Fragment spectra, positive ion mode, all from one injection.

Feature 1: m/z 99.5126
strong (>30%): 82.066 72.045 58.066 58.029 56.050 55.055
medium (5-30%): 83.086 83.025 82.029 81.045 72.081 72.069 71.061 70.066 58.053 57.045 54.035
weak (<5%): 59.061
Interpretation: No confident match or formula. Retention 559 s.

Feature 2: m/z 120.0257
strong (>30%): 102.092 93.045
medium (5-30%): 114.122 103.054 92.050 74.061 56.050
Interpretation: Unknown. Retention 560 s.

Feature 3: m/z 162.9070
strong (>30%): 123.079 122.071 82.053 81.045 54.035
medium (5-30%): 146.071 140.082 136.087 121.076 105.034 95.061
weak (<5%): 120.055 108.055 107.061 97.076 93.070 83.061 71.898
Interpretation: Unassigned. Retention 560 s.

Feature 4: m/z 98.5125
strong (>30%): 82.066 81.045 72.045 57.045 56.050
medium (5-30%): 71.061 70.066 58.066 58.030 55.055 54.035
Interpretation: Not annotated. Retention 560 s.

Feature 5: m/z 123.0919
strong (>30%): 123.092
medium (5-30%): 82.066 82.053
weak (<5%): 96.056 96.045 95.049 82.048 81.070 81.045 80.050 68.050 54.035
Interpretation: Tentative composition C7H11N2+. The call may need more than this one scan. Estimated probability 0.84. Retention 563 s.
Peak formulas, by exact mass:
- 123.092 C7H11N2+ precursor
- 82.066 C5H8N+
- 81.070 C6H9+
- 81.045 C4H5N2+
- 80.050 C5H6N+
- 68.050 C4H6N+
- 54.035 C3H4N+

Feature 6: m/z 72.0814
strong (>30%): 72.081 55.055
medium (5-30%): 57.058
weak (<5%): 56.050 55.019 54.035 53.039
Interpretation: Likely formula C4H9N ([M+H]+, ion C4H10N+). Estimated probability 0.91. Retention 563 s.
Ranked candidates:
- Pyrrolidine, C1CCNC1 as [M+H]+, p=0.42
- 1-amino-2-methylpropan-2-ol, CC(C)(O)CN as [M+H-H2O]+, p=0.05
- not listed, p=0.53
Peak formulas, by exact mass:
- 72.081 C4H10N+ precursor
- 56.050 C3H6N+
- 55.055 C4H7+

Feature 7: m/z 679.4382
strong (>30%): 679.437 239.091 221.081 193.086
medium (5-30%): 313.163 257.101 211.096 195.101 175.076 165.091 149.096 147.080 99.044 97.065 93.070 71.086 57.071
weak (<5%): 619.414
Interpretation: Low-mass fragments fit 99.044 C5H7O2+, 93.070 C7H9+, 71.086 C5H11+, 57.071 C4H9+. Candidate ion formulas, none certain: C36H64NaO10+ (97% of fragment height). Retention 564 s.

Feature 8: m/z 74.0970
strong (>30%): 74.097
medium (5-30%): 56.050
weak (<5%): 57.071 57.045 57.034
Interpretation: Tentative composition C4H12N+. Retention 565 s.

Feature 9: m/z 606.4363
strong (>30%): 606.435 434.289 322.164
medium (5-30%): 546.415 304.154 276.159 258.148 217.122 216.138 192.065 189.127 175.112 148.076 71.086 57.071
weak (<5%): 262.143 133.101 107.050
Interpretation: Losses from the precursor: C2H4O2 to 546.415. Candidate ion formulas, none certain: C35H60NO7+ (100% of fragment height). Assuming C35H60NO7+: fragments: 546.415 C33H56NO5+, 434.289 C25H40NO5+, 322.164 C17H24NO5+, 304.154 C17H22NO4+, 276.159 C16H22NO3+, 262.143 C15H20NO3+, 258.148 C16H20NO2+, 217.122 C14H17O2+, 216.138 C14H18NO+, 192.065 C10H10NO3+, 189.127 C13H17O+, 175.112 C12H15O+, 133.101 C10H13+, 107.050 C7H7O+, 71.086 C5H11+, 57.071 C4H9+. Retention 566 s.

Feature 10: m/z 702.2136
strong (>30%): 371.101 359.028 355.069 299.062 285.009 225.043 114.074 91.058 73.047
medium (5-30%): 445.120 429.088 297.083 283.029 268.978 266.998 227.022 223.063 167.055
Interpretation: Likely siloxane background ion. Estimated probability 0.95. Retention 567 s.

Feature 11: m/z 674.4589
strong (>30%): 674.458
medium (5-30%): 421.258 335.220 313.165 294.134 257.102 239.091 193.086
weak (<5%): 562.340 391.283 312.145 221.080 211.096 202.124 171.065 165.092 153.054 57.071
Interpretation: Low-mass fragments fit 57.071 C4H9+. Candidate ion formulas, none certain: C37H65NNaO8+ (92% of fragment height). Retention 567 s.

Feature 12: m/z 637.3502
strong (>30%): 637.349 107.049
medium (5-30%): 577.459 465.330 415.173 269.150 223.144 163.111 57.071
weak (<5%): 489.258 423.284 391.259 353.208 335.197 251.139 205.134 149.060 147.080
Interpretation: Low-mass fragments fit 57.071 C4H9+. Retention 567 s.

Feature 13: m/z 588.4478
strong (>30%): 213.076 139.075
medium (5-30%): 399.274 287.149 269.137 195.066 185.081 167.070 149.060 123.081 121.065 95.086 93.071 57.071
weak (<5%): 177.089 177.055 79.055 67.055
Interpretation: Likely formula C32H58O8 ([M+NH4]+, ion C32H62NO8+). Class: Carboxylic acids and derivatives. Estimated probability 0.86. Retention 567 s.
Ranked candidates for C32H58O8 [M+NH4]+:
- tris(2-ethylhexyl) 2-acetyloxypropane-1,2,3-tricarboxylate, CCCCC(CC)COC(=O)CC(CC(=O)OCC(CC)CCCC)(OC(C)=O)C(=O)OCC(CC)CCCC, p=0.27
- not listed, p=0.73
Peak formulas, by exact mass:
- 399.274 C22H39O6+
- 287.149 C14H23O6+
- 213.076 C10H13O5+
- 195.066 C10H11O4+
- 185.081 C9H13O4+
- 167.070 C9H11O3+
- 149.060 C9H9O2+
- 139.075 C8H11O2+
- 123.081 C8H11O+
- 121.065 C8H9O+
- 95.086 C7H11+
- 93.071 C7H9+
- 57.071 C4H9+

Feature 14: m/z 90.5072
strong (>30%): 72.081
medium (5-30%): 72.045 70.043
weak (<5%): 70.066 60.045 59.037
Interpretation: Unassigned. Retention 568 s.

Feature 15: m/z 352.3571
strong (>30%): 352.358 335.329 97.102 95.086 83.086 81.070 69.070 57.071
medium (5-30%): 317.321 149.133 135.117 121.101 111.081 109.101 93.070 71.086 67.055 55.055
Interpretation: Likely formula C23H45NO ([M+H]+, ion C23H46NO+). Class: Fatty Acyls. Estimated probability 0.93. Retention 568 s.
Peak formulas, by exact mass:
- 352.358 C23H46NO+ precursor
- 317.321 C23H41+
- 149.133 C11H17+
- 135.117 C10H15+
- 121.101 C9H13+
- 111.081 C7H11O+
- 109.101 C8H13+
- 97.102 C7H13+
- 95.086 C7H11+
- 93.070 C7H9+
- 83.086 C6H11+
- 81.070 C6H9+
- 71.086 C5H11+
- 69.070 C5H9+
- 67.055 C5H7+
- 57.071 C4H9+
- 55.055 C4H7+

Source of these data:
Acquired on: Q Exactive Plus
Preparation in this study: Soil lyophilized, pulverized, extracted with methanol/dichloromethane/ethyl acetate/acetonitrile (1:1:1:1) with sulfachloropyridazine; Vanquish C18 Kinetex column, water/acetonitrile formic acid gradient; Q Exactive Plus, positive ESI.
Sample metadata: setting: city: Binger; method: C18 reverse phase, positive mode, Q Exactive Plus; material: backyard soil; extract: methanol/dichloromethane/ethyl acetate/acetonitrile 1:1:1:1; state: OK
Title: Universtiy of Oklahoma USA soils 2019
Tags: soil, citizen science
Repository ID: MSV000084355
